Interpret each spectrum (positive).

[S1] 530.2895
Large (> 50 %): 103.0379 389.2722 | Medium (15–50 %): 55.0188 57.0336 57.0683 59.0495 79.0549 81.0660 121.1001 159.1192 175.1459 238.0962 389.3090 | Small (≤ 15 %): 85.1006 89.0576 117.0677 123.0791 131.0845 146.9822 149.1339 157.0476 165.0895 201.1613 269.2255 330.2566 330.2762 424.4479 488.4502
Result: Ion formula probably C26H45NO8P+. A better scan would help confirm this. RT 17.2 min.

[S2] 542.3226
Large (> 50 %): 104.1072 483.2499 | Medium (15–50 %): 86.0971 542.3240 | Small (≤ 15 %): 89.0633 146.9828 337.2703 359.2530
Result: Ion C26H50NNaO7P+, likely [M+Na]+ of C26H50NO7P; structure open. RT 17.2 min.
Peak formulas, by exact mass: 86.0971: C5H12N+; 104.1072: C5H14NO+; 146.9828: C2H5NaO4P+; 483.2499: C23H41NaO7P+ loss of C3H9N; 542.3240: C26H50NNaO7P+ (precursor)

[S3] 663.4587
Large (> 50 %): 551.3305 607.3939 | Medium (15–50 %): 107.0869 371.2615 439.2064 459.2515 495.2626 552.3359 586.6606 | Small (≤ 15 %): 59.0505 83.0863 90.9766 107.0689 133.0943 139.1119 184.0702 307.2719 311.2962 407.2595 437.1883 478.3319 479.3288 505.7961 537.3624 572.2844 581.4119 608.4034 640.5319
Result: Tentatively Tris(2,4-di-tert-butylphenyl)phosphate, CC(C)(C)c1ccc(OP(=O)(Oc2ccc(C(C)(C)C)cc2C(C)(C)C)Oc2ccc(C(C)(C)C)cc2C(C)(C)C)c(C(C)(C)C)c1 or a related isomer (C42H63O4P, [M+H]+). Class: Organic phosphoric acids and derivatives. RT 17.5 min.
Possible structures for C42H63O4P [M+H]+ (probability): Tris(2,4-di-tert-butylphenyl)phosphate, CC(C)(C)c1ccc(OP(=O)(Oc2ccc(C(C)(C)C)cc2C(C)(C)C)Oc2ccc(C(C)(C)C)cc2C(C)(C)C)c(C(C)(C)C)c1 0.45; tris(2,6-ditert-butylphenyl) phosphate, CC(C)(C)c1cccc(C(C)(C)C)c1OP(=O)(Oc1c(C(C)(C)C)cccc1C(C)(C)C)Oc1c(C(C)(C)C)cccc1C(C)(C)C 0.04; tris(2,5-ditert-butylphenyl) phosphate, CC(C)(C)c1ccc(C(C)(C)C)c(OP(=O)(Oc2cc(C(C)(C)C)ccc2C(C)(C)C)Oc2cc(C(C)(C)C)ccc2C(C)(C)C)c1 0.03; other 0.48
Peak formulas, by exact mass: 83.0863: C6H11+; 139.1119: C9H15O+; 437.1883: C26H30O4P+; 439.2064: C26H32O4P+; 479.3288: C28H48O4P+; 551.3305: C34H48O4P+; 581.4119: C37H58O3P+ loss of C5H6O; 607.3939: C38H56O4P+ loss of C4H8

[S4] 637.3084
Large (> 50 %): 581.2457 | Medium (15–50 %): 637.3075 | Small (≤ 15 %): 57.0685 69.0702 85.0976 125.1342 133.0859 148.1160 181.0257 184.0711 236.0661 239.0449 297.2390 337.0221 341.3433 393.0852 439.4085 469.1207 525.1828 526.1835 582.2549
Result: Ion formula probably C33H51O8P2+. Another ion of the same compound would help confirm this. RT 17.5 min.
Peak formulas, by exact mass: 239.0449: C4H17O7P2+; 393.0852: C15H23O8P2+; 469.1207: C21H27O8P2+; 525.1828: C25H35O8P2+; 581.2457: C29H43O8P2+ loss of C4H8; 637.3075: C33H51O8P2+ (precursor)

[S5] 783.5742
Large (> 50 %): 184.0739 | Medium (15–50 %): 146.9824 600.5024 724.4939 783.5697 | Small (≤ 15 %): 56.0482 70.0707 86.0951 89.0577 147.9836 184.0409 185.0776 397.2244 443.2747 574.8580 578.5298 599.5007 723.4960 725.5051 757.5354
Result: Ion formula probably C42H82NNaO8P+. Class: Glycerophospholipids. What was isolated is the M+1 isotope of that ion. RT 17.3 min.

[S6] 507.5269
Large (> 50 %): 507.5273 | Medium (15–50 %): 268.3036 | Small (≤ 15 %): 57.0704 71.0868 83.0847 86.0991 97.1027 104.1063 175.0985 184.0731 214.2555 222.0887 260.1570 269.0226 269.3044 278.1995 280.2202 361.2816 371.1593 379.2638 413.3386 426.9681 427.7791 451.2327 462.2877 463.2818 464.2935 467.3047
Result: Ion formula C33H67N2O+; adduct and structure open. A better scan would help confirm this. RT 17.3 min.

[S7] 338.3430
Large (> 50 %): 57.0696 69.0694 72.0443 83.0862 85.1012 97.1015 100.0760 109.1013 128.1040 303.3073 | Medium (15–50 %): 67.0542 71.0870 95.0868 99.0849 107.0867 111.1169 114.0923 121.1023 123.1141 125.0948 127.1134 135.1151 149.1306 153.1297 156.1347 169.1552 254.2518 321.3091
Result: Tentative formulas, best first: C22H44NO+ (score 0.52, explains 61%). The first would be C22H43NO as [M+H]+. Assuming C22H44NO+: main product ions: 121.1023 C9H13+, 114.0923 C6H12NO+, 111.1169 C8H15+, 109.1013 C8H13+, 107.0867 C8H11+, 100.0760 C5H10NO+, 97.1015 C7H13+, 85.1012 C6H13+, 83.0862 C6H11+, 72.0443 C3H6NO+, 69.0694 C5H9+, 67.0542 C5H7+, 57.0696 C4H9+. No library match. RT 17.4 min.

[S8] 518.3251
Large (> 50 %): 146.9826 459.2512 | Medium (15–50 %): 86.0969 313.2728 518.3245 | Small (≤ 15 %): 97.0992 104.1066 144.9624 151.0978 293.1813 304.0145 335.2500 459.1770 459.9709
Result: A weak lead: LPC 16:0, C24H50NO7P, [M+Na]+. RT 17.4 min.
Peak formulas, by exact mass: 86.0969: C5H12N+; 146.9826: C2H5NaO4P+; 151.0978: C6H15O4+; 313.2728: C19H37O3+; 459.2512: C21H41NaO7P+ loss of C3H9N; 518.3245: C24H50NNaO7P+ (precursor)

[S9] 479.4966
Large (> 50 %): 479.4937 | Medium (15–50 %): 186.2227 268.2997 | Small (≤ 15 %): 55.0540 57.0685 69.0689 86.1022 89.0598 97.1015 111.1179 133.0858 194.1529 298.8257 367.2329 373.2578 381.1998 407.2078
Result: Ion C31H63N2O+, likely [M+H]+ of C31H62N2O; structure open. A better scan would help confirm this. RT 17.4 min.
Possible structures for C31H62N2O [M+H]+ (probability): CCCCCCCCC=CCCCCCCCCNC(=O)NCCCCCCCCCCCC (in silico) 0.16; other 0.84
Peak formulas, by exact mass: 55.0540: C4H7+; 97.1015: C7H13+; 186.2227: C12H28N+; 268.2997: C18H38N+; 479.4937: C31H63N2O+ (precursor)

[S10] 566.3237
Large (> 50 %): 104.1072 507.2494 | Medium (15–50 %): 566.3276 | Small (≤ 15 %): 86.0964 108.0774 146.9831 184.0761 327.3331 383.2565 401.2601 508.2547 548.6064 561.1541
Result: Likely the lipid LPC 20:4 (C28H50NO7P, [M+Na]+). RT 17.2 min.
Peak formulas, by exact mass: 86.0964: C5H12N+; 104.1072: C5H14NO+; 146.9831: C2H5NaO4P+; 507.2494: C25H41NaO7P+ loss of C3H9N; 566.3276: C28H50NNaO7P+ (precursor)

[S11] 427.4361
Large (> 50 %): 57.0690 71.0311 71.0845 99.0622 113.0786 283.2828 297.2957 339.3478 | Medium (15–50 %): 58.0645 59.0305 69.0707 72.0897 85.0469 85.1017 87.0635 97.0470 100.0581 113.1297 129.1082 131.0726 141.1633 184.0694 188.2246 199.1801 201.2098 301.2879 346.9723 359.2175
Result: No confident formula. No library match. RT 17.2 min.

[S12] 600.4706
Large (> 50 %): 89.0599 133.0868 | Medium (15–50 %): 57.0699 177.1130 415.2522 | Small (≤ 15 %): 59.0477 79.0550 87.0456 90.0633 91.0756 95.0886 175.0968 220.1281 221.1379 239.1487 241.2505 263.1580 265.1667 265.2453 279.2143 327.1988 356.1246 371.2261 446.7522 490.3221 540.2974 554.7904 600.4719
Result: [M+NH4]+ of C30H62O10; probably Polidocanol, CCCCCCCCCCCCOCCOCCOCCOCCOCCOCCOCCOCCOCCO or a near isomer. RT 17.4 min.
Possible structures for C30H62O10 [M+NH4]+ (probability): Polidocanol, CCCCCCCCCCCCOCCOCCOCCOCCOCCOCCOCCOCCOCCO 0.82; other 0.18
Peak formulas, by exact mass: 57.0699: C4H9+; 79.0550: C6H7+; 89.0599: C4H9O2+; 91.0756: C4H11O2+; 133.0868: C6H13O3+; 175.0968: C8H15O4+; 177.1130: C8H17O4+; 265.1667: C12H25O6+; 415.2522: C18H39O10+; 600.4719: C30H66NO10+ (precursor)

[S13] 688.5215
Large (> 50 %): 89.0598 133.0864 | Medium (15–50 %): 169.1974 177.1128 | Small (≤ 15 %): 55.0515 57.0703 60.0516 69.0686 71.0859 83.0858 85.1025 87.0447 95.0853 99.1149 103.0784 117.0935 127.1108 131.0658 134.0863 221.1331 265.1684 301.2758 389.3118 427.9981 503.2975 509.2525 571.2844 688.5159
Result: Tentatively CCCCCCCCCCCCOCCOCCOCCOCCOCCOCCOCCOCCOCCOCCOCCO or a related isomer (C34H70O12, [M+NH4]+). Class: Organooxygen compounds. RT 17.5 min.
Possible structures for C34H70O12 [M+NH4]+ (probability): CCCCCCCCCCCCOCCOCCOCCOCCOCCOCCOCCOCCOCCOCCOCCO 0.39; CCCCCCCOCCOCCOCCOCCOCCOCCOCCOCCOCCOCCOCCOCCCCC 0.11; CCCCCCCCOCCOCCOCCOCCOCCOCCOCCOCCOCCOCCOCCOCCCC 0.04; CCCCCCOCCOCCOCCOCCOCCOCCOCCOCCOCCOCCOCCOCCCCCC 0.04; other 0.42
Peak formulas, by exact mass: 57.0703: C4H9+; 71.0859: C5H11+; 83.0858: C6H11+; 87.0447: C4H7O2+; 89.0598: C4H9O2+; 95.0853: C7H11+; 133.0864: C6H13O3+; 177.1128: C8H17O4+; 221.1331: C17H17+; 265.1684: C15H23NO3+•; 301.2758: C18H37O3+; 688.5159: C34H74NO12+ (precursor)

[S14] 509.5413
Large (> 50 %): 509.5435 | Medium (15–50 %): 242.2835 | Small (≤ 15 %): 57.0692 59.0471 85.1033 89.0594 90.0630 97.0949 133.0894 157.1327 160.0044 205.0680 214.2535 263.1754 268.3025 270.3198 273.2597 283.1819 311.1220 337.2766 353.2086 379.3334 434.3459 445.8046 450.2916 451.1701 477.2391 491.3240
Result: No confident formula. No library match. RT 17.5 min.

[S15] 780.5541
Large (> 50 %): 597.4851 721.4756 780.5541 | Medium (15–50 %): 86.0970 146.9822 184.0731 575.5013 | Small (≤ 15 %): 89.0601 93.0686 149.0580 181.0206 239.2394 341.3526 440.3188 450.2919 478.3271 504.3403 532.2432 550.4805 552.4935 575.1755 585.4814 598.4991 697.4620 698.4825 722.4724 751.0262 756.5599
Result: Likely the lipid PC 34:2 (C42H80NO8P, [M+Na]+). RT 17.5 min.
Peak formulas, by exact mass: 86.0970: C5H12N+; 146.9822: C2H5NaO4P+; 149.0580: C7H10NaO2+; 478.3271: C22H50NNaO6P+; 550.4805: C32H65NNaO4+; 721.4756: C39H71NaO8P+ loss of C3H9N; 722.4724: C38H70NNaO8P+ loss of C4H10; 756.5599: C42H79NO8P+ loss of HNa; 780.5541: C42H80NNaO8P+ (precursor)

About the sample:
Organism or sample type: Mus musculus
Mass spectrometer: 6545 Q-TOF LC/MS
Treatment: sham (no EV treatment)
Latitude and longitude as deposited: 40.00 N, 83.02 W
Health: ARDS model
Material: bronchoalveolar lavage fluid
Extract: chloroform-methanol-water (1:3:1)
Title: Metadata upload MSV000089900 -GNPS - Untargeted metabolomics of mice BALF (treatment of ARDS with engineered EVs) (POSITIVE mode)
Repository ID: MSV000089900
